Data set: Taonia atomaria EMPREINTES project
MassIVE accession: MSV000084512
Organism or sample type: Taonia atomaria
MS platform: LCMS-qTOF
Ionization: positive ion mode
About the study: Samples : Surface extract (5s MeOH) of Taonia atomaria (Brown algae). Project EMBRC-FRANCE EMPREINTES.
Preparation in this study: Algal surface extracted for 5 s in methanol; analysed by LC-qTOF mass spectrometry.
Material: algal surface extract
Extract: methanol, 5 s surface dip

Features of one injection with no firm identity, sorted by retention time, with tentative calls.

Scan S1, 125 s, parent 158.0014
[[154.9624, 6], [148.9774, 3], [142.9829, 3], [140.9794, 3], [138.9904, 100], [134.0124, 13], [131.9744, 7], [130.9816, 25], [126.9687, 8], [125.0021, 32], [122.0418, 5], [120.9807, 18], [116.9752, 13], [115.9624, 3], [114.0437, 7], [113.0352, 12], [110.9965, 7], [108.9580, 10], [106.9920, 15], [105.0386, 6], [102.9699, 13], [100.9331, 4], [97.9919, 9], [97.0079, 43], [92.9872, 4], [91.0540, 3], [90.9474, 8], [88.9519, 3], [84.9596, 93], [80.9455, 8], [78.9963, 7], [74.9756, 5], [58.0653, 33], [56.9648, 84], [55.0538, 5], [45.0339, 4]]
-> Reads as calcium adduct ion (CaC8H6O+). (p = 0.54)

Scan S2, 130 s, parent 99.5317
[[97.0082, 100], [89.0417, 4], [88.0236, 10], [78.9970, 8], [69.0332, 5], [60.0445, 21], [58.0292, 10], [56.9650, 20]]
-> No formula scored well. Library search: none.

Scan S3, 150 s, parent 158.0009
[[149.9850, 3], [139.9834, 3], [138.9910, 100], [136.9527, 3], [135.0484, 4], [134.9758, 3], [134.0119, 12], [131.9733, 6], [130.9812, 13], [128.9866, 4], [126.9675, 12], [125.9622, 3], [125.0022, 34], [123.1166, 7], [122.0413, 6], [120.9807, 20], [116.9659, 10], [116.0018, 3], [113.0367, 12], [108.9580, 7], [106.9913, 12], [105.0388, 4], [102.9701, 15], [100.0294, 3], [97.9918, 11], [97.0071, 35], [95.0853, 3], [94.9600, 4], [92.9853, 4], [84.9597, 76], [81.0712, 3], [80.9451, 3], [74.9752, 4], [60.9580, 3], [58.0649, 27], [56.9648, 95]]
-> Reads as calcium adduct ion (CaC4H5N3Na+). (p = 0.60)

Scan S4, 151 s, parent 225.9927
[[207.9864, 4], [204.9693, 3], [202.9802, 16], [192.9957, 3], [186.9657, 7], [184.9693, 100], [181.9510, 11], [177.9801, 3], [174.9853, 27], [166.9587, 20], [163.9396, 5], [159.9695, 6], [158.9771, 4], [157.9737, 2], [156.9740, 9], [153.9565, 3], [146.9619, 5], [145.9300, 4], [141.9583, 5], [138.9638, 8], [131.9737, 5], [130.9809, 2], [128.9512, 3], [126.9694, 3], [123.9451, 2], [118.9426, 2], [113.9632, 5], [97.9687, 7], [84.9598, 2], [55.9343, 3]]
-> Reads as inorganic or metal-containing ion. (p = 0.80)

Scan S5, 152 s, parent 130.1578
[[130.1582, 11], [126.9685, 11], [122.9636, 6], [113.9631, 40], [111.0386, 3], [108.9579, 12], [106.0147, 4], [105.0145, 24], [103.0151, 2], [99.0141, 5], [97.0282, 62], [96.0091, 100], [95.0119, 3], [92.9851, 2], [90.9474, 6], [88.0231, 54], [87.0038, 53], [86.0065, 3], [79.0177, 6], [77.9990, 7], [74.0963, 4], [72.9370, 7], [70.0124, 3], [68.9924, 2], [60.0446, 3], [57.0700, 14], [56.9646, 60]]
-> Tentative composition C8H20N+. The call may need more than this one scan. Some main peaks are unassigned, so the spectrum may be mixed.

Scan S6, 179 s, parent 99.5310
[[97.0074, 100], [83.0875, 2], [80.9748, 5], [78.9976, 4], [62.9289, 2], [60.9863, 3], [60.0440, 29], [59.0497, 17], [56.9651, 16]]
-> No formula scored well. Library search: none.

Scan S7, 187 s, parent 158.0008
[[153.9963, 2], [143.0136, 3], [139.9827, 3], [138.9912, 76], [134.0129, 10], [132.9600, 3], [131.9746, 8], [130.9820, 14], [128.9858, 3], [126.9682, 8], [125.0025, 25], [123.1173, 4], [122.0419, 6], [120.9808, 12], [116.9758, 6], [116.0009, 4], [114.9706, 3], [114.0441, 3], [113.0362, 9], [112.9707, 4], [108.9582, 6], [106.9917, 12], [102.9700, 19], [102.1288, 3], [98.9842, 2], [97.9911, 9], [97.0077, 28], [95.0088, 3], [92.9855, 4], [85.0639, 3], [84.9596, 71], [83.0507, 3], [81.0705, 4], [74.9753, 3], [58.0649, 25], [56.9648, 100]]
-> Reads as calcium adduct ion (CaC4H5N3Na+). (p = 0.60)

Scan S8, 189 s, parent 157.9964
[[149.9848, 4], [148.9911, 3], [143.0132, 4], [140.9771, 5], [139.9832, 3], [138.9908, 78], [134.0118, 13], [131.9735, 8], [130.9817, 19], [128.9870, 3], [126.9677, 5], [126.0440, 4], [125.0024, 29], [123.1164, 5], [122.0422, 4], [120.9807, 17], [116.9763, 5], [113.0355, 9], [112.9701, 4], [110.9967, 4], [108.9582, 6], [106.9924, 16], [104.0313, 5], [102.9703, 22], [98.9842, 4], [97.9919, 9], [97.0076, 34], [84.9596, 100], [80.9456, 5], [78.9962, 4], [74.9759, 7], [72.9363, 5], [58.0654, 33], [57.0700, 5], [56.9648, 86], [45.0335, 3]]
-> No formula scored well. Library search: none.

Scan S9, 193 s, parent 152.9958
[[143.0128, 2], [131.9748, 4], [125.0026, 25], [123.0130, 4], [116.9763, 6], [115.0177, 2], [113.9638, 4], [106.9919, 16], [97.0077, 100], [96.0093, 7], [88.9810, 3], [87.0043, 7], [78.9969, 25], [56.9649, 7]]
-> Neutral losses: CO to 125.0026, CH2O2 to 106.9919, C2H2O3 to 78.9969. No formula scored well. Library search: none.

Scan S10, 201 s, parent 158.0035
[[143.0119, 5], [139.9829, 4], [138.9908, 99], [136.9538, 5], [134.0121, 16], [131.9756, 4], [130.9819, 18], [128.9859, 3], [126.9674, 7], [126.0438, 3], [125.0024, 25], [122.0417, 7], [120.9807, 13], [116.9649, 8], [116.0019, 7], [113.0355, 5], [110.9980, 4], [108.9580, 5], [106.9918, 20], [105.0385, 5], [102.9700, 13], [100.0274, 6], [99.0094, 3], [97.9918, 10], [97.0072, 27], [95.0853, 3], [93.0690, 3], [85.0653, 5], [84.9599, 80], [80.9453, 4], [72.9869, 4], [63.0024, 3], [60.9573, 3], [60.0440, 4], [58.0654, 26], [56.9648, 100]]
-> Reads as calcium adduct ion (CaC8H6O+). (p = 0.54)

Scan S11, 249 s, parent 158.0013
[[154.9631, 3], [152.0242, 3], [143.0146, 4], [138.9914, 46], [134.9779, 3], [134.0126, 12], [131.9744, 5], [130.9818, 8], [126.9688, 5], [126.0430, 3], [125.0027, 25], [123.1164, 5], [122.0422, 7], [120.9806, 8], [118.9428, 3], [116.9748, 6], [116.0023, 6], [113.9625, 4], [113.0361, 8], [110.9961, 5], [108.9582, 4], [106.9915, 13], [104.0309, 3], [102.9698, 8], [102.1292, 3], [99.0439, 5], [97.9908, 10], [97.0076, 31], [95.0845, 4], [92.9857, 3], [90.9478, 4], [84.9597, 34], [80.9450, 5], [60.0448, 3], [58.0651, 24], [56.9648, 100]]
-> Reads as calcium adduct ion (CaC6H4N3+). (p = 0.68)

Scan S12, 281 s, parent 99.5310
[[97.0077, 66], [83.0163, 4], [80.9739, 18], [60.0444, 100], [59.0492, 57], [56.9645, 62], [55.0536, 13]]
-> No formula scored well. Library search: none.

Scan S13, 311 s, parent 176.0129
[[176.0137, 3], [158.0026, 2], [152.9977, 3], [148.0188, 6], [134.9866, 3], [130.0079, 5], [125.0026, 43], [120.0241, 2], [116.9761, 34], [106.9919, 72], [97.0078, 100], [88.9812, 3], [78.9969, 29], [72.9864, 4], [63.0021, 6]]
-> Candidate ion formulas, none certain: C4H6N3O3S+ (score 0.35, explains 89%). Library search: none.

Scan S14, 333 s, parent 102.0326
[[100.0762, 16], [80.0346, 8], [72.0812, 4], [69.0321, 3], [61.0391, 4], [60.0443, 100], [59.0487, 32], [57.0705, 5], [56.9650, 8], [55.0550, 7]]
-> No formula scored well. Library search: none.

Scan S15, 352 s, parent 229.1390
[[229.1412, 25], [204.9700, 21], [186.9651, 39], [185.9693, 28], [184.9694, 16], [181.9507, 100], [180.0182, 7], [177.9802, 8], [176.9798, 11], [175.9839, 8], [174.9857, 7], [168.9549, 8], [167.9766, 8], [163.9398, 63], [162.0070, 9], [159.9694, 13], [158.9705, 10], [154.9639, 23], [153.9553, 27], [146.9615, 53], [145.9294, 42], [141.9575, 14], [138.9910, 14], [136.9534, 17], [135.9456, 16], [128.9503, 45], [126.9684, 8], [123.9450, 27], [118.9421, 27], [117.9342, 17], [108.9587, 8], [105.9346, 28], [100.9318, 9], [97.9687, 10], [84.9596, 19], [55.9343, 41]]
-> Reads as inorganic or metal-containing ion. (p = 0.80)

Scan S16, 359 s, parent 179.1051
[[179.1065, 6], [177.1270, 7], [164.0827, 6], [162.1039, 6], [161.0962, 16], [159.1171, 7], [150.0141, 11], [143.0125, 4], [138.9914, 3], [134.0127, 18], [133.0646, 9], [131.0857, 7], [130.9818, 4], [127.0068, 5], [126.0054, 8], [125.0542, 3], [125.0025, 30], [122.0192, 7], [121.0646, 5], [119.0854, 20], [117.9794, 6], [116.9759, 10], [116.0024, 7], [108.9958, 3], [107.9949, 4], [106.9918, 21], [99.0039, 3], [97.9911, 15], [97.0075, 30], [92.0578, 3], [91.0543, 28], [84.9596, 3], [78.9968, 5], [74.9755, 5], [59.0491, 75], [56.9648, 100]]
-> Ion C11H15O2+, likely [M+H]+ of C11H14O2; structure open. Some main peaks are unassigned, so the spectrum may be mixed.
